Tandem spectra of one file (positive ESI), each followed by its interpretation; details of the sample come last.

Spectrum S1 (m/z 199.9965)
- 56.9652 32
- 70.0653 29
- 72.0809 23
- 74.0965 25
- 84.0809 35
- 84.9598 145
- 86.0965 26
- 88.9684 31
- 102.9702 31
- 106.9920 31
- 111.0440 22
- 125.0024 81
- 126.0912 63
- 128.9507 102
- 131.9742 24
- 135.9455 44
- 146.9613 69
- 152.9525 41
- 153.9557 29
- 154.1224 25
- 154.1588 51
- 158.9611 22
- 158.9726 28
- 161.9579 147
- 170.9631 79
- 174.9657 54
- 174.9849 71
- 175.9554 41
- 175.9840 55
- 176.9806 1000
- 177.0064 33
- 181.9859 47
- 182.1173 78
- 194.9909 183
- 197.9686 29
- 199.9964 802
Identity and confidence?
Likely inorganic or metal-containing ion. It comes off at 1.1 min.

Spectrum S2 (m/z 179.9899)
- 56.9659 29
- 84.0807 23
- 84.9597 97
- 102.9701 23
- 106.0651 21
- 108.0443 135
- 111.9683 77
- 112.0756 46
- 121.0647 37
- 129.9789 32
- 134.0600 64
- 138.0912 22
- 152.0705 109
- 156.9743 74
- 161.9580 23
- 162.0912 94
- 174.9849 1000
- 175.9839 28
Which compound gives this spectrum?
No annotation. It comes off at 1.1 min.

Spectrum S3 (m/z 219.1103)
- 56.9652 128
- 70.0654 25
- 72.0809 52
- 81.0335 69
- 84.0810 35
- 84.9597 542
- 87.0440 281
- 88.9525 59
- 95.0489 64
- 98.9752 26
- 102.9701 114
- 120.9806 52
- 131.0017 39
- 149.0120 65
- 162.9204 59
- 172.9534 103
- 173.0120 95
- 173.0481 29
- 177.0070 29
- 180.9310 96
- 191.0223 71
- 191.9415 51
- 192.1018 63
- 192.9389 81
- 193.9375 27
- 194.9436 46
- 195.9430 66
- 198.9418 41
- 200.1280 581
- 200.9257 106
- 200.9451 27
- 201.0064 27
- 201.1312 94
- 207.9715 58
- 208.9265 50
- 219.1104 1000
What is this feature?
Tentative composition C10H16N2NaO2+. This ion alone may not settle the call. It comes off at 1.1 min.

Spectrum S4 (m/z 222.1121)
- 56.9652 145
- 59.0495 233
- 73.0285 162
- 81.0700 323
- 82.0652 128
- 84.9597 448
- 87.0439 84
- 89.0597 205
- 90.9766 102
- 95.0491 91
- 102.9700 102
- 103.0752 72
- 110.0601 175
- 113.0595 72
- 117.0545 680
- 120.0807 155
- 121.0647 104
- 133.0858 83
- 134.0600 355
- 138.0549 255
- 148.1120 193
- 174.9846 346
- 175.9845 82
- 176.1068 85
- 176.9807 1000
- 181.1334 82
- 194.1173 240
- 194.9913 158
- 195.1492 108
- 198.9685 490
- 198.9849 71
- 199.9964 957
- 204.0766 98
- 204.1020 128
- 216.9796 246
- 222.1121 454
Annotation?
Ion formula C12H16NO3+; adduct and structure open. This scan alone may not settle the call. Some main peaks are unassigned, so the spectrum may be mixed. It comes off at 1.1 min.

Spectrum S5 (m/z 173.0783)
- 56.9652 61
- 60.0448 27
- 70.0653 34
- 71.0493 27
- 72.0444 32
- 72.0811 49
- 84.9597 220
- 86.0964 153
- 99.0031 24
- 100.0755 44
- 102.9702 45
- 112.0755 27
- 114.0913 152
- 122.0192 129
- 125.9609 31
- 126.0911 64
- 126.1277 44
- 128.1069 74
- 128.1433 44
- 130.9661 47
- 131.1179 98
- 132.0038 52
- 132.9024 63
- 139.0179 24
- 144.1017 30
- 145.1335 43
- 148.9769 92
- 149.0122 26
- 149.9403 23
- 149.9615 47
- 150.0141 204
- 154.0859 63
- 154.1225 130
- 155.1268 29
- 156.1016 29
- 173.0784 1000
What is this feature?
By mass alone: 100.0755 C5H10NO+, 70.0653 C4H8N+. Often a marker: 70.0653 (proline immonium); isomers are possible. It comes off at 1.1 min.

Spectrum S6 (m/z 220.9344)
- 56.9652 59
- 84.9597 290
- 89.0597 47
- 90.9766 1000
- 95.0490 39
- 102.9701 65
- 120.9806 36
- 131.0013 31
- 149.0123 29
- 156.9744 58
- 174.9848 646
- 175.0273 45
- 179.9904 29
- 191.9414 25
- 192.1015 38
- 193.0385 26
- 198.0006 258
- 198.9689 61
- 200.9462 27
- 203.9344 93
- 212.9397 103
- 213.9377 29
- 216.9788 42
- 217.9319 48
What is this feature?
Likely inorganic or metal-containing ion. It comes off at 1.1 min.

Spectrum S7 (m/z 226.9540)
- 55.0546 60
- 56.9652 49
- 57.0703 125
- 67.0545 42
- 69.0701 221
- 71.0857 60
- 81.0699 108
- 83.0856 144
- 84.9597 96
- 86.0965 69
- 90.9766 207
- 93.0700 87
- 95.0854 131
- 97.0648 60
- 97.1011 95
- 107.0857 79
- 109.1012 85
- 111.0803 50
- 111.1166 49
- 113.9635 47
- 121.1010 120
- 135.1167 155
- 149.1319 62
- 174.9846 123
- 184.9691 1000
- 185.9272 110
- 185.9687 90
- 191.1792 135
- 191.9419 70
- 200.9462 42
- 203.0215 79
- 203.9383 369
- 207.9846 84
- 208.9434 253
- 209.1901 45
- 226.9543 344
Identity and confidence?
Likely inorganic or metal-containing ion. It comes off at 1.2 min.

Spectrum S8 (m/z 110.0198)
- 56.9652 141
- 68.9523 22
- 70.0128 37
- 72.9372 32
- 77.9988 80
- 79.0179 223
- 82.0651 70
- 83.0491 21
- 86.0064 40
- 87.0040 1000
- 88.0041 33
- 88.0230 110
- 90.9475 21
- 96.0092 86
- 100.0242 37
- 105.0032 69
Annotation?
Probably not a sample metabolite as such: magnesium adduct ion, MgC2H4N3O+. This scan alone may not settle the call. It comes off at 1.2 min.

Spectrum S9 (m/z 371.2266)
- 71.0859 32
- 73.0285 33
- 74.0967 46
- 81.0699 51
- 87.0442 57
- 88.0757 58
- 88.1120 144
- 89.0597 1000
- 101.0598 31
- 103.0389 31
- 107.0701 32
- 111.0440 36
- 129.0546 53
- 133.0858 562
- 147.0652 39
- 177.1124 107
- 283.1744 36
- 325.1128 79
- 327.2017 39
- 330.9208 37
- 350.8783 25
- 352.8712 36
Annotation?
Likely Octaethylene glycol, OCCOCCOCCOCCOCCOCCOCCOCCO (C16H34O9, [M+H]+). It comes off at 1.2 min.
Structure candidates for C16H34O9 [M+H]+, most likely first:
  0.82 Octaethylene glycol, OCCOCCOCCOCCOCCOCCOCCOCCO
  0.18 something else
Peak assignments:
  177.1124 C8H17O4+ (*CCOCCOCCOCCO)
  129.0546 C6H9O3+
  89.0597 C4H9O2+ (*CCOCCO)
  87.0442 C4H7O2+
  81.0699 C6H9+

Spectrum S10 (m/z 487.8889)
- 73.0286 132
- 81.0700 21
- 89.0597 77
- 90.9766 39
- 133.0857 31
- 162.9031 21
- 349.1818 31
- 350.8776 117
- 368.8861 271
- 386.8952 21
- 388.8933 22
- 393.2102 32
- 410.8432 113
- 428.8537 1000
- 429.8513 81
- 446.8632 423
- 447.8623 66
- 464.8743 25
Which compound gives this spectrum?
Likely inorganic or metal-containing ion. It comes off at 1.2 min.

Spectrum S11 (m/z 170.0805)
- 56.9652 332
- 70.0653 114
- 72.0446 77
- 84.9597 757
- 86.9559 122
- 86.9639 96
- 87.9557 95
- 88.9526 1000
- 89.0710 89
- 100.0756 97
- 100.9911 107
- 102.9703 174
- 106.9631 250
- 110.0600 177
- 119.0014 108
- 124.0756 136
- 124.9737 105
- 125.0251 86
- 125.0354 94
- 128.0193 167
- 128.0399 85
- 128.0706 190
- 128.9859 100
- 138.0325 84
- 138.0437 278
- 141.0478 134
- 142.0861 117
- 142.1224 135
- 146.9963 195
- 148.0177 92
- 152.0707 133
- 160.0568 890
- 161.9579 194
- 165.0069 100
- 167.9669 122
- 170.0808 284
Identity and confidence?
Ion formula C8H12NO3+; adduct and structure open. This scan alone may not settle the call. Some main peaks are unassigned, so the spectrum may be mixed. It comes off at 1.2 min.

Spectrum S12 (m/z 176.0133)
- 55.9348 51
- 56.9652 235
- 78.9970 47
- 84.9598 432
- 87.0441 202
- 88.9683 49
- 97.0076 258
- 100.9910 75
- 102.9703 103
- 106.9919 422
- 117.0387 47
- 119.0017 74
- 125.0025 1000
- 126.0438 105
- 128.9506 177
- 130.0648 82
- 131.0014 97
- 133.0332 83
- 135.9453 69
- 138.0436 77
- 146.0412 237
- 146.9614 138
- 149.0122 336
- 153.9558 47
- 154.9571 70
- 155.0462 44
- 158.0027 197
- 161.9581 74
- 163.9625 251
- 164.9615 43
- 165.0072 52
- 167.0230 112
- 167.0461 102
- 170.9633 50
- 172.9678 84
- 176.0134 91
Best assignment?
Probably not a sample metabolite as such: calcium adduct ion, CaC6H6N3O+. It comes off at 1.2 min.

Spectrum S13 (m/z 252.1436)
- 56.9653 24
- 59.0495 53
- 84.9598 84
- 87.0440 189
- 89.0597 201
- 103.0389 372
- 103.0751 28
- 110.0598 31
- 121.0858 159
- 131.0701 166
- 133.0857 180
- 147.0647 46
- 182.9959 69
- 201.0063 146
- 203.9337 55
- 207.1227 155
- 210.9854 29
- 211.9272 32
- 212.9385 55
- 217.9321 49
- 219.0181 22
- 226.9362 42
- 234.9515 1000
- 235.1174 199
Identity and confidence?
Likely formula C10H18O6 ([M+NH4]+, ion C10H22NO6+). It comes off at 1.3 min.
Structure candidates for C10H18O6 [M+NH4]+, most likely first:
  0.20 O=C1COCCOCCOCCOCCO1 (in silico)
  0.80 something else
Peak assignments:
  235.1174 C10H19O6+
  207.1227 C9H19O5+
  147.0647 C6H11O4+
  131.0701 C6H11O3+
  121.0858 C5H13O3+
  103.0389 C4H7O3+
  89.0597 C4H9O2+
  87.0440 C4H7O2+
  59.0495 C3H7O+

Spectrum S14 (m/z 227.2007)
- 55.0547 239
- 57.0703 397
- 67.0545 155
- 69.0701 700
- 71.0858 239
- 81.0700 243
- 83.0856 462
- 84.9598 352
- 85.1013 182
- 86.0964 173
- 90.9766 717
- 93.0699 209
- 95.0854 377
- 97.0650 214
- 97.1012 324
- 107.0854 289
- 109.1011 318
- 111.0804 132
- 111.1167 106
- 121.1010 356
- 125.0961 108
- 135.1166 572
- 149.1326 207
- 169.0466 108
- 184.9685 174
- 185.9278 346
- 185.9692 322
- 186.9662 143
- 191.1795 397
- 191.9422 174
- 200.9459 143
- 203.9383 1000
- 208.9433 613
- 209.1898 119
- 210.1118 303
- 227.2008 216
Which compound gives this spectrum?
Precursor loses H2O to 209.1898, 2 H2O to 191.1795. By mass alone: 125.0961 C8H13O+, 111.1167 C8H15+, 111.0804 C7H11O+, 109.1011 C8H13+, 97.1012 C7H13+, 97.0650 C6H9O+, 95.0854 C7H11+, 85.1013 C6H13+, 83.0856 C6H11+, 81.0700 C6H9+, 71.0858 C5H11+, 69.0701 C5H9+, 67.0545 C5H7+, 57.0703 C4H9+, 55.0547 C4H7+. It comes off at 1.3 min.

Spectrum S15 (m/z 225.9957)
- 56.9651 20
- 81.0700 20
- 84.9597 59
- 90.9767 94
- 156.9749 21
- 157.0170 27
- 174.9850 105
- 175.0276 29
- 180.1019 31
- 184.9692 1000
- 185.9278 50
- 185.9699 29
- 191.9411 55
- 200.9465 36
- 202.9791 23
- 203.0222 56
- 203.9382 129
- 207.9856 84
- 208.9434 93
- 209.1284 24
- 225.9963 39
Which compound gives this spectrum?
Likely inorganic or metal-containing ion. It comes off at 1.3 min.

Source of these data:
Organism: Homo sapiens
MS platform: Q Exactive
Study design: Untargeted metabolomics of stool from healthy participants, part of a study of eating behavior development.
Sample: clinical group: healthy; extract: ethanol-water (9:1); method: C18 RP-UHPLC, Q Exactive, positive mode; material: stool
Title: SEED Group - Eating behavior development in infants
